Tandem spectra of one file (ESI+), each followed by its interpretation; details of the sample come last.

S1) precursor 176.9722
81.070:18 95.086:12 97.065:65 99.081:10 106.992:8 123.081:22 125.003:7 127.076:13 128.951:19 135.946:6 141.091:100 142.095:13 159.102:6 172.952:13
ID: Likely inorganic or metal-containing ion. Confidence 0.80. Retention 1.3 min.

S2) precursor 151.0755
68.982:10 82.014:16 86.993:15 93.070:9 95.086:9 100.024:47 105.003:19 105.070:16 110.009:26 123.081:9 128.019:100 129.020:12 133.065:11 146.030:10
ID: The ion is C9H11O2+. Some main peaks are unassigned, so the spectrum may be mixed. Retention 1.3 min.

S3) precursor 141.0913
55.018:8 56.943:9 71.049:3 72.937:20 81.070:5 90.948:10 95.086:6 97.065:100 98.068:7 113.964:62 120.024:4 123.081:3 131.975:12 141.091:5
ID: The ion is C8H13O2+. Some main peaks are unassigned, so the spectrum may be mixed. Retention 1.3 min.

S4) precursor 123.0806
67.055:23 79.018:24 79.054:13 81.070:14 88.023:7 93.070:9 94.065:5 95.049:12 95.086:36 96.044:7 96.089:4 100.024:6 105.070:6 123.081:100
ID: Likely formula C8H10O ([M+H]+, ion C8H11O+). Confidence 0.85. Retention 1.3 min.
Assigned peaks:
  67.055: C5H7+ (C3H4O lost)
  79.018: C5H3O+ (C3H8 lost)
  79.054: C6H7+ (C2H4O lost)
  81.070: C6H9+ (C2H2O lost)
  93.070: C7H9+ (CH2O lost)
  95.049: C6H7O+ (C2H4 lost)
  95.086: C7H11+ (CO lost)
  105.070: C8H9+ (H2O lost)
  123.081: precursor

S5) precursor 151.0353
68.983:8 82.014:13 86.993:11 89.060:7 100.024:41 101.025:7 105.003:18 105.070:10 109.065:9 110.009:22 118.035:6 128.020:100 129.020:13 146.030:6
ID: Likely magnesium adduct ion: MgC5H7N2O2+. Confidence 0.79. Retention 1.3 min.

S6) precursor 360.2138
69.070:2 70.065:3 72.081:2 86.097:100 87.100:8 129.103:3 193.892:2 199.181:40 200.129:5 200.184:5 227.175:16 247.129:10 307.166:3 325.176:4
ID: Likely formula C16H29N3O6 ([M+H]+, ion C16H30N3O6+). Confidence 0.98. Retention 1.3 min.
Assigned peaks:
  86.097: C5H12N+
  199.181: C11H23N2O+ (C5H7NO5 lost)
  200.129: C10H18NO3+ (C6H12N2O3 lost)
  227.175: C12H23N2O2+ (C4H7NO4 lost)
  247.129: C10H19N2O5+ (C6H11NO lost)
Possible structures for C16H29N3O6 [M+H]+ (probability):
  Ile-Ile-Asp, CCC(C)C(N)C(=O)NC(C(=O)NC(CC(=O)O)C(=O)O)C(C)CC 0.11
  Ile-Leu-Asp, CCC(C)C(N)C(=O)NC(CC(C)C)C(=O)NC(CC(=O)O)C(=O)O 0.09
  Leu-Ile-Asp, CCC(C)C(NC(=O)C(N)CC(C)C)C(=O)NC(CC(=O)O)C(=O)O 0.08
  Leu-Leu-Asp, CC(C)CC(N)C(=O)NC(CC(C)C)C(=O)NC(CC(=O)O)C(=O)O 0.06
  none of these 0.66

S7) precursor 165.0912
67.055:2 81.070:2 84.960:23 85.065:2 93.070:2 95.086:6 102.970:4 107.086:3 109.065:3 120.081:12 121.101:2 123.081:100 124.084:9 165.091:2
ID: Formula candidates: C10H13O2+ 0.77. Assuming C10H13O2+: fragment formulas: 123.081 C8H11O+, 95.086 C7H11+. Losses from the precursor: C2H2O to 123.081. Retention 1.3 min.

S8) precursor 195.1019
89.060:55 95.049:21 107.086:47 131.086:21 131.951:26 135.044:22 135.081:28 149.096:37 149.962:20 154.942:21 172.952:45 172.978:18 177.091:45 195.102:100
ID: Losses from the precursor: H2O to 177.091, CH2O2 to 149.096, C2H4O2 to 135.081, CH2O2 + H2O to 131.086. Low-mass fragments fit 149.096 C10H13O+, 135.081 C9H11O+, 131.086 C10H11+, 107.086 C8H11+, 95.049 C6H7O+, 89.060 C4H9O2+. Retention 1.4 min.

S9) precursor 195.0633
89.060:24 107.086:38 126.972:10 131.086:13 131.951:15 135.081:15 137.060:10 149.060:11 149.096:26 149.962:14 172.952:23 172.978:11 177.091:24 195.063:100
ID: Low-mass fragments fit 107.086 C8H11+, 89.060 C4H9O2+. Retention 1.4 min.

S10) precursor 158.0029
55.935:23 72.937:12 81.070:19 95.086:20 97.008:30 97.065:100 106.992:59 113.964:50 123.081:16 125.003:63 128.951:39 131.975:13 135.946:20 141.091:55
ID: Likely iron adduct ion: FeC5H10O2+. Confidence 0.97. Retention 1.4 min.

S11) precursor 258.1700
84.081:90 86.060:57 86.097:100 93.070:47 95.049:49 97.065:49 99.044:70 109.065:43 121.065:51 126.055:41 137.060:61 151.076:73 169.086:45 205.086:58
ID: Tentative composition C13H24NO4+. Confidence 0.79. Retention 1.4 min.
Assigned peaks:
  84.081: C5H10N+ (C8H14O4 lost)
  86.060: C4H8NO+ (C9H16O3 lost)
  86.097: C5H12N+ (C8H12O4 lost)
  93.070: C7H9+ (C6H15NO4 lost)
  95.049: C6H7O+ (C7H17NO3 lost)
  97.065: C6H9O+ (C7H15NO3 lost)
  99.044: C5H7O2+ (C8H17NO2 lost)
  109.065: C7H9O+ (C6H15NO3 lost)
  121.065: C8H9O+ (C5H15NO3 lost)
  126.055: C6H8NO2+ (C7H16O2 lost)
  137.060: C8H9O2+ (C5H15NO2 lost)
  169.086: C9H13O3+ (C4H11NO lost)

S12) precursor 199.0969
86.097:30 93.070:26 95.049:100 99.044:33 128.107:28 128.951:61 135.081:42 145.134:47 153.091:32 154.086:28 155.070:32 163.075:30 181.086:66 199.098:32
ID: Losses from the precursor: H2O to 181.086, 2 H2O to 163.075, CH2O2 to 153.091, CH2O2 + H2O to 135.081. Low-mass fragments fit 155.070 C8H11O3+, 154.086 C8H12NO2+, 135.081 C9H11O+, 99.044 C5H7O2+, 95.049 C6H7O+, 93.070 C7H9+. Retention 1.4 min.

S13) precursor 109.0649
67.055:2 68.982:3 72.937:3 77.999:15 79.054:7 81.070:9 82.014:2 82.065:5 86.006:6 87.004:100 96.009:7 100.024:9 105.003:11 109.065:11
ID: The ion is C7H9O+. Possibly formed in the source. Some main peaks are unassigned, so the spectrum may be mixed. Retention 1.4 min.

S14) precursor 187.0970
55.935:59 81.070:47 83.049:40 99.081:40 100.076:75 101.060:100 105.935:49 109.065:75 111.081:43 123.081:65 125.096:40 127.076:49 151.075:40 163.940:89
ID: Tentative composition C9H15O4+. Confidence 0.81. Retention 1.4 min.
Assigned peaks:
  81.070: C6H9+ (C3H6O4 lost)
  83.049: C5H7O+ (C4H8O3 lost)
  99.081: C6H11O+ (C3H4O3 lost)
  101.060: C5H9O2+ (C4H6O2 lost)
  109.065: C7H9O+ (C2H6O3 lost)
  111.081: C7H11O+ (C2H4O3 lost)
  123.081: C8H11O+ (CH2O2 + H2O lost)
  125.096: C8H13O+ (CH2O3 lost)
  127.076: C7H11O2+ (C2H4O2 lost)
  151.075: C9H11O2+ (2 H2O lost)

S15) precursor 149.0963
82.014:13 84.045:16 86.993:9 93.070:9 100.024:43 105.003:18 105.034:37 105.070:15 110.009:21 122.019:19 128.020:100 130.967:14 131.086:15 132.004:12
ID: Tentative composition C10H13O+. Possibly formed in the source. Some main peaks are unassigned, so the spectrum may be mixed. Retention 1.4 min.

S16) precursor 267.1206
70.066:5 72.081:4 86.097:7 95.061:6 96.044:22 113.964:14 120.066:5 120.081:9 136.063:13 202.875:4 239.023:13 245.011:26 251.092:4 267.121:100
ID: Low-mass fragments fit 120.081 C8H10N+, 120.066 C4H10NO3+, 96.044 C5H6NO+, 95.061 C5H7N2+, 86.097 C5H12N+, 72.081 C4H10N+, 70.066 C4H8N+. Retention 1.4 min.

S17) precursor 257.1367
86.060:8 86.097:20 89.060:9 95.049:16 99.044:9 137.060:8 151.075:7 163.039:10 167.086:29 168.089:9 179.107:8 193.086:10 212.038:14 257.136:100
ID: Low-mass fragments fit 99.044 C5H7O2+, 95.049 C6H7O+, 89.060 C4H9O2+, 86.097 C5H12N+, 86.060 C4H8NO+. Retention 1.5 min.

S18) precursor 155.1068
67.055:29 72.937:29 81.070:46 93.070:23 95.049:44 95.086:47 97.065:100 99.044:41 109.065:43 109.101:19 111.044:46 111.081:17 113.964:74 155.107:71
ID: Likely formula C9H14O2 ([M+H]+, ion C9H15O2+). Confidence 0.88. Retention 1.5 min.
Assigned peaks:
  67.055: C5H7+ (C4H8O2 lost)
  81.070: C6H9+ (C3H6O2 lost)
  93.070: C7H9+ (C2H6O2 lost)
  95.049: C6H7O+ (C3H8O lost)
  95.086: C7H11+ (C2H4O2 lost)
  97.065: C6H9O+ (C3H6O lost)
  99.044: C5H7O2+ (C4H8 lost)
  109.065: C7H9O+ (C2H6O lost)
  109.101: C8H13+ (CH2O2 lost)
  111.044: C6H7O2+ (C3H8 lost)
  111.081: C7H11O+ (C2H4O lost)
  155.107: precursor

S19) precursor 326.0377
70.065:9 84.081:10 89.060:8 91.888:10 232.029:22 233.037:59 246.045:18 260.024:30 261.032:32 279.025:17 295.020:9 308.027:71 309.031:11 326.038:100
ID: Likely Urothion, CSc1c(C(O)CO)sc2nc3nc(N)[nH]c(=O)c3nc12 (C11H11N5O3S2, [M+H]+). Likely class: Pteridines and derivatives. Confidence 0.74. Retention 1.5 min.
Assigned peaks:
  70.065: C4H8N+
  232.029: C9H6N5OS+ (C2H6O2S lost)
  233.037: C9H7N5OS+•
  246.045: C10H8N5OS+ (CH4O2S lost)
  260.024: C10H6N5O2S+ (CH6OS lost)
  261.032: C10H7N5O2S+•
  279.025: C10H9N5OS2+•
  295.020: C10H9N5O2S2+•
  308.027: C11H10N5O2S2+ (H2O lost)
  326.038: precursor
Possible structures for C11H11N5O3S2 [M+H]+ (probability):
  Urothion, CSc1c(C(O)CO)sc2nc3nc(N)[nH]c(=O)c3nc12 0.74
  none of these 0.26

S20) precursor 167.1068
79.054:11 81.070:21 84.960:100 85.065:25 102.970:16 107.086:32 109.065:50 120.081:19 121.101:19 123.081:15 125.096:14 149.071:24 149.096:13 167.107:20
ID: Losses from the precursor: H2O to 149.096, C2H2O to 125.096, CH2O2 to 121.101, C2H4O2 to 107.086. Low-mass fragments fit 149.096 C10H13O+, 125.096 C8H13O+, 123.081 C8H11O+, 121.101 C9H13+, 120.081 C8H10N+, 109.065 C7H9O+, 107.086 C8H11+, 85.065 C5H9O+, 81.070 C6H9+, 79.054 C6H7+. Retention 1.5 min.

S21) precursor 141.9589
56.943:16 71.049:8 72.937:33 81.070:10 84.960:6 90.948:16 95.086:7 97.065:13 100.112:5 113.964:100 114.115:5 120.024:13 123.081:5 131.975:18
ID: Likely inorganic or metal-containing ion. Confidence 0.80. Retention 1.5 min.

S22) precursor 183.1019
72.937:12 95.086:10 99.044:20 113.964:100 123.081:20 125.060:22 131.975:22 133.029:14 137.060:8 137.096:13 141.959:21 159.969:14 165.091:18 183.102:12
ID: Likely formula C10H14O3 ([M+H]+, ion C10H15O3+). Some main peaks are unassigned, so the spectrum may be mixed. Retention 1.5 min.

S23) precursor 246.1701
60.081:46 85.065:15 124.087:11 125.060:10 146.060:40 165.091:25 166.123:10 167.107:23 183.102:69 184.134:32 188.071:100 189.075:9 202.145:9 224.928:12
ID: The ion is C12H24NO4+. This scan alone may not settle the call. Confidence 0.97. Retention 1.6 min.
Assigned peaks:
  60.081: C3H10N+ (C9H14O4 lost)
  85.065: C5H9O+ (C7H15NO3 lost)
  125.060: C7H9O2+ (C5H15NO2 lost)
  165.091: C10H13O2+ (C2H11NO2 lost)
  166.123: C10H16NO+ (C2H8O3 lost)
  167.107: C10H15O2+ (C2H9NO2 lost)
  183.102: C10H15O3+ (C2H9NO lost)
  184.134: C10H18NO2+ (C2H6O2 lost)
  202.145: C10H20NO3+ (C2H4O lost)

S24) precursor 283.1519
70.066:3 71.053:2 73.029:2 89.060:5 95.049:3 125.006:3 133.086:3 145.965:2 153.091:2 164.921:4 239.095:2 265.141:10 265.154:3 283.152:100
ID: Losses from the precursor: H2O to 265.141. Low-mass fragments fit 133.086 C6H13O3+, 89.060 C4H9O2+, 73.029 C3H5O2+, 70.066 C4H8N+. Retention 1.6 min.

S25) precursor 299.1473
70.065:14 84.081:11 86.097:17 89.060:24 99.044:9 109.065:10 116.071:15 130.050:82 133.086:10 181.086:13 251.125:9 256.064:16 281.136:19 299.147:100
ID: Losses from the precursor: H2O to 281.136. Low-mass fragments fit 133.086 C6H13O3+, 116.071 C5H10NO2+, 109.065 C7H9O+, 99.044 C5H7O2+, 89.060 C4H9O2+, 86.097 C5H12N+, 84.081 C5H10N+, 70.065 C4H8N+. Retention 1.6 min.

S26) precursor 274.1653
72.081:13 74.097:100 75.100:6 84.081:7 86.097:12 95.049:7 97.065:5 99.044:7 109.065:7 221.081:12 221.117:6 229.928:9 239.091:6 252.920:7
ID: Tentative composition C13H24NO5+. Confidence 0.61. Retention 1.6 min.
Assigned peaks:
  72.081: C4H10N+
  74.097: C4H12N+
  84.081: C5H10N+ (C8H14O5 lost)
  86.097: C5H12N+ (C8H12O5 lost)
  95.049: C6H7O+ (C7H17NO4 lost)
  97.065: C6H9O+ (C7H15NO4 lost)
  99.044: C5H7O2+ (C8H17NO3 lost)
  109.065: C7H9O+ (C6H15NO4 lost)
  221.117: C13H17O3+ (2 H2O + NH3 lost)
Possible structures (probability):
  CCCCNC(=O)CCC1(CCC(=O)O)OCCO1 as [M+H]+ 0.10
  Dendrodolide B, COC1CC(=O)CC=CC(O)CC(=O)OC(C)C1 as [M+NH4]+ 0.07
  none of these 0.83

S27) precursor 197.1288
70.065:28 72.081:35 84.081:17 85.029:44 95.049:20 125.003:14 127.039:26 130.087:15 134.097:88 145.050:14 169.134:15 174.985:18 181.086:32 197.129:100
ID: Formula candidates: C10H17N2O2+ 0.26. Losses from the precursor: CO to 169.134. Low-mass fragments fit 169.134 C9H17N2O+, 134.097 C9H12N+, 130.087 C6H12NO2+, 95.049 C6H7O+, 85.029 C4H5O2+, 84.081 C5H10N+, 72.081 C4H10N+, 70.065 C4H8N+. Retention 1.6 min.

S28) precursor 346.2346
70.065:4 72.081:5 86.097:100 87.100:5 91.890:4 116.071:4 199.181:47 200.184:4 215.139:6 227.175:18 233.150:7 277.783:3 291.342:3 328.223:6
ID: Tentatively Leu-Leu-Thr, CC(C)CC(N)C(=O)NC(CC(C)C)C(=O)NC(C(=O)O)C(C)O or a related isomer (C16H31N3O5, [M+H]+). Likely class: Polypeptides. Confidence 0.50. Retention 1.6 min.
Assigned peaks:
  70.065: C4H8N+
  72.081: C4H10N+
  86.097: C5H12N+
  199.181: C11H23N2O+ (C5H9NO4 lost)
  215.139: C10H19N2O3+ (C6H13NO2 lost)
  227.175: C12H23N2O2+ (C4H9NO3 lost)
  233.150: C10H21N2O4+ (C6H11NO lost)
  328.223: C16H30N3O4+ (H2O lost)

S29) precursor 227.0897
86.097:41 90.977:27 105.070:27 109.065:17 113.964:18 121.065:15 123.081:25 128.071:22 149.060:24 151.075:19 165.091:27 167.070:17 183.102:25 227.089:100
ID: Low-mass fragments fit 123.081 C8H11O+, 121.065 C8H9O+, 105.070 C8H9+. Retention 1.6 min.

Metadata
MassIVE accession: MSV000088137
